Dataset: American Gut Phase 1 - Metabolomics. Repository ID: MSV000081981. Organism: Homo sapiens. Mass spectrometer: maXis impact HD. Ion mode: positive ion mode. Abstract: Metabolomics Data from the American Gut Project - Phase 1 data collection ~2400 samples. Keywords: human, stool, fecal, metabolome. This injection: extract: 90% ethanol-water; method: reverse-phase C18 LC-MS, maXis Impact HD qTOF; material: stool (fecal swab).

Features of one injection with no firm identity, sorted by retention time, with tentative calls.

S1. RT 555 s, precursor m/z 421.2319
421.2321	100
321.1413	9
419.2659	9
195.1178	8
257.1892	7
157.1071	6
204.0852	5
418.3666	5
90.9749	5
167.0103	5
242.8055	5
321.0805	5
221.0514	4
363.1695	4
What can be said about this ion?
Likely Tri(butoxyethyl)phosphate, CCCCOCCOP(=O)(OCCOCCCC)OCCOCCCC (C18H39O7P, [M+Na]+).

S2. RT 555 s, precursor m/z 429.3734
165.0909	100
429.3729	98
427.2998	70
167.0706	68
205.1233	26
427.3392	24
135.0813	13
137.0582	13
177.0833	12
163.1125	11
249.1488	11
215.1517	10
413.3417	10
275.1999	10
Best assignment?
Best ion formula, uncertain: C29H49O2+.

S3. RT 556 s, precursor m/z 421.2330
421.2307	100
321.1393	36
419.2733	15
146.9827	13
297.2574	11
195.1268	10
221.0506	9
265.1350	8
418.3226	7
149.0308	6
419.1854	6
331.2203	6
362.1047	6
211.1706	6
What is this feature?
Ion formula C18H39NaO7P+; adduct and structure open.

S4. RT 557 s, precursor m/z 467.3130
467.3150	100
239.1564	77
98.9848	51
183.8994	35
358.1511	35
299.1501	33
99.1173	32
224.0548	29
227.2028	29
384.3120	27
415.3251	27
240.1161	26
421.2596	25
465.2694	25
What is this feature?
Best ion formula, uncertain: C23H48O7P+.

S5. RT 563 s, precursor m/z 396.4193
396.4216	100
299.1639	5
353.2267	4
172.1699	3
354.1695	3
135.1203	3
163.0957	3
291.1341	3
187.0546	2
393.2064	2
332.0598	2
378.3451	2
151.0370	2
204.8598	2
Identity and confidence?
Best ion formula, uncertain: C26H54NO+. This scan alone may not settle the call.

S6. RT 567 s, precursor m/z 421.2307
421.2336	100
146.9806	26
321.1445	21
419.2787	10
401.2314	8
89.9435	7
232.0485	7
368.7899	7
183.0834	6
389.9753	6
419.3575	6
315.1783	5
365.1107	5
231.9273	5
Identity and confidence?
Tentatively Tri(butoxyethyl)phosphate, CCCCOCCOP(=O)(OCCOCCCC)OCCOCCCC (C18H39O7P, [M+Na]+).

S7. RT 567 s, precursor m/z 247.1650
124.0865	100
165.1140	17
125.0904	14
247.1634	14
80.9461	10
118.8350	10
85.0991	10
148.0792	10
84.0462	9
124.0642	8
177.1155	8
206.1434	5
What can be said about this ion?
Best ion formula, uncertain: C11H23N2O4+. Some main peaks are unassigned, so the spectrum may be mixed.

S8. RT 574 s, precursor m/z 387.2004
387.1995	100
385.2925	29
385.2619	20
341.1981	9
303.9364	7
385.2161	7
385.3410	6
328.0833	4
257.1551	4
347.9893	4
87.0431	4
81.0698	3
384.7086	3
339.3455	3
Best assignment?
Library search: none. No confident formula. Fragments with one fitting formula: 87.0431 C4H7O2+, 81.0698 C6H9+.

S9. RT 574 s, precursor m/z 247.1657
124.0863	100	C6H10N3+
165.1124	12	C8H13N4+ loss of C4H6N2
247.1665	12	precursor
189.1057	11
134.0824	8
125.0838	7
162.9127	6
107.0613	6
243.0252	5
177.1219	5
206.1430	4
Which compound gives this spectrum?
Ion formula C12H19N6+; adduct and structure open. This scan alone may not settle the call.

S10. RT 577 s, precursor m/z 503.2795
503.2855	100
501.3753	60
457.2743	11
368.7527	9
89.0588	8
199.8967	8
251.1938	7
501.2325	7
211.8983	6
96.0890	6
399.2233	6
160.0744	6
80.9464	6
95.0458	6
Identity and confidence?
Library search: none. No confident formula. Neutral losses: CH2O2 to 457.2743. Fragments with one fitting formula: 89.0588 C4H9O2+.

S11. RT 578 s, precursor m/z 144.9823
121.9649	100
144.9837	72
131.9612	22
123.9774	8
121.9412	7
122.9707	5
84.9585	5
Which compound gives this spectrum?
Reads as inorganic or metal-containing ion.

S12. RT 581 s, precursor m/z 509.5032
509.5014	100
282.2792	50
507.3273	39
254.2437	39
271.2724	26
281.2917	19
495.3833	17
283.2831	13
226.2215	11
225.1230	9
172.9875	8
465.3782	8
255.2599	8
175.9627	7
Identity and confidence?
Best ion formula, uncertain: C32H65N2O2+. This scan alone may not settle the call.

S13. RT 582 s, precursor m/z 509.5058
509.5030	100	precursor
282.2794	81	C18H36NO+
254.2464	34	C16H32NO+
507.3302	21
281.2965	14
299.3037	14	C18H39N2O+
283.2827	11
226.2118	11
255.2543	9
495.3991	9
506.3291	9
283.1786	9
311.3183	8
257.1341	7
Best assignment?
Best ion formula, uncertain: C32H65N2O2+. This scan alone may not settle the call.
Candidates for C32H64N2O2 [M+H]+, with the chance of each: N-[2-(tetradecanoylamino)ethyl]hexadecanamide, CCCCCCCCCCCCCCCC(=O)NCCNC(=O)CCCCCCCCCCCCC (0.11); N-[4-(tetradecanoylamino)butyl]tetradecanamide, CCCCCCCCCCCCCC(=O)NCCCCNC(=O)CCCCCCCCCCCCC (0.03); other (0.86)

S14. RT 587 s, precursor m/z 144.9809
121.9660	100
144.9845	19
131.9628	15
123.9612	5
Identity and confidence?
Reads as inorganic or metal-containing ion.

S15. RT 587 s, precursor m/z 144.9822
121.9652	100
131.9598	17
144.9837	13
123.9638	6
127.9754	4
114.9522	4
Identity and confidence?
Reads as inorganic or metal-containing ion.

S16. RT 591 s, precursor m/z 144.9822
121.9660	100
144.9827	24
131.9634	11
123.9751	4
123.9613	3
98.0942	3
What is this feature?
Reads as inorganic or metal-containing ion.

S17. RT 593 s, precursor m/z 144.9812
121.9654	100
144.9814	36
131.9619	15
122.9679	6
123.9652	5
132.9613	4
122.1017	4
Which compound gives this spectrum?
Reads as inorganic or metal-containing ion.

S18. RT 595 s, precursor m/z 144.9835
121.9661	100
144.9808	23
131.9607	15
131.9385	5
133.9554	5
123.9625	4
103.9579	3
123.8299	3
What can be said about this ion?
Reads as inorganic or metal-containing ion.

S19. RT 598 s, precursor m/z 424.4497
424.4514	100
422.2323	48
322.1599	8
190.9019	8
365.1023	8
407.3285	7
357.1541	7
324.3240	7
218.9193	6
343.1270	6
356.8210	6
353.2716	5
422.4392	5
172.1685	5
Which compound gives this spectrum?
Best ion formula, uncertain: C28H58NO+. This scan alone may not settle the call.

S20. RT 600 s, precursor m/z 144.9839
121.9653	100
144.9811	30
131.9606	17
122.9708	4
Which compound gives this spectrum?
Reads as inorganic or metal-containing ion.

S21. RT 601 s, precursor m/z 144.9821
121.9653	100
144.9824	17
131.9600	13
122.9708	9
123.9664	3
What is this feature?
Reads as inorganic or metal-containing ion.

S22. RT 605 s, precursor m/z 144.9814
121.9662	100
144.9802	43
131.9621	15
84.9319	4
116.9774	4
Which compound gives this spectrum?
Reads as inorganic or metal-containing ion.

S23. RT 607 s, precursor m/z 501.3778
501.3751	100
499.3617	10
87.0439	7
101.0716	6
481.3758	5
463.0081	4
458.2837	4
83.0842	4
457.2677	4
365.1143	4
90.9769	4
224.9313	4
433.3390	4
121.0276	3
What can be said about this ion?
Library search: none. No confident formula. Fragments with one fitting formula: 101.0716 C4H9N2O+, 87.0439 C4H7O2+.

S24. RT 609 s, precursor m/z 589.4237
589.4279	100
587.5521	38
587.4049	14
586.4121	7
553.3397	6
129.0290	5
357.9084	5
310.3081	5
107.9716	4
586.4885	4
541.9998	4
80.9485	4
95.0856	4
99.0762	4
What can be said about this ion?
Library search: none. No confident formula. Fragments with one fitting formula: 95.0856 C7H11+.

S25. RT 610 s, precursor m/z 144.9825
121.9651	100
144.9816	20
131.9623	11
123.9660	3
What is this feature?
Reads as inorganic or metal-containing ion.

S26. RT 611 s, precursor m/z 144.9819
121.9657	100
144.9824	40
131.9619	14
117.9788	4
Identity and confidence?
Reads as inorganic or metal-containing ion.

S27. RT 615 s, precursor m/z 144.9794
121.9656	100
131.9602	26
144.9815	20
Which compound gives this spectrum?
Reads as inorganic or metal-containing ion.

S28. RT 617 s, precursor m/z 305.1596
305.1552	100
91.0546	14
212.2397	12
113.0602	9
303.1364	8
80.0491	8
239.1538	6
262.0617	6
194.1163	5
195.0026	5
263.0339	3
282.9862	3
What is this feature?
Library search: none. No confident formula. Fragments with one fitting formula: 113.0602 C6H9O2+, 91.0546 C7H7+, 80.0491 C5H6N+. Often a marker: 91.0546 (benzyl or tropylium); isomers are possible.

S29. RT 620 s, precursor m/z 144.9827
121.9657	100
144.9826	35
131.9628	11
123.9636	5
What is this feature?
Reads as inorganic or metal-containing ion.
